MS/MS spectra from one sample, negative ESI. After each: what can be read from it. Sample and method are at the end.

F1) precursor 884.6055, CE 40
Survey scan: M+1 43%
78.9592;742[O3P-] 133.0444;290 136.0889;252[C9H12O-•] 149.1201;345 283.2654;999[C18H35O2-] 302.2858;529[C21H36N-]
303.2348;383[C20H31O2-] 317.2496;505[C21H33O2-] 507.0014;318
Identity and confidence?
Tentatively the lipid PS O-40:4 (C46H84NO9P, [M+CH3COO]-). Estimated probability 0.59. RT 16.4 min.

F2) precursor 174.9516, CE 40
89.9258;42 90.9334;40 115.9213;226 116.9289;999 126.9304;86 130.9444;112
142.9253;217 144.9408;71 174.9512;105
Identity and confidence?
Likely inorganic or metal-containing ion. Estimated probability 0.80. RT 16.4 min.

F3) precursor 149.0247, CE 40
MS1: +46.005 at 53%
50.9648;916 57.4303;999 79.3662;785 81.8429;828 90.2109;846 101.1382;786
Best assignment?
Ion formula C8H5O3-; adduct and structure open. A better scan would help confirm this. Much of the strong signal is not assigned to this ion. RT 16.4 min.

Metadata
Organism: Mus musculus
Instrument: Thermo Q Exactive HF hybrid Orbitrap
Preparation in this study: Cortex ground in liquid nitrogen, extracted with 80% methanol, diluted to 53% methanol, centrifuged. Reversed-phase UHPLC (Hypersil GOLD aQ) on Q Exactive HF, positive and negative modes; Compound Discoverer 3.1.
Material: anterior cingulate cortex
Genotype: wild type
Strain: C57 (wild-type control for Shank3b)
Sample: treatment: WT; chromatography: Reversed phase; Thermo Hypersil GOLD aQ (100 x 2.1mm,1.9um)
Dataset: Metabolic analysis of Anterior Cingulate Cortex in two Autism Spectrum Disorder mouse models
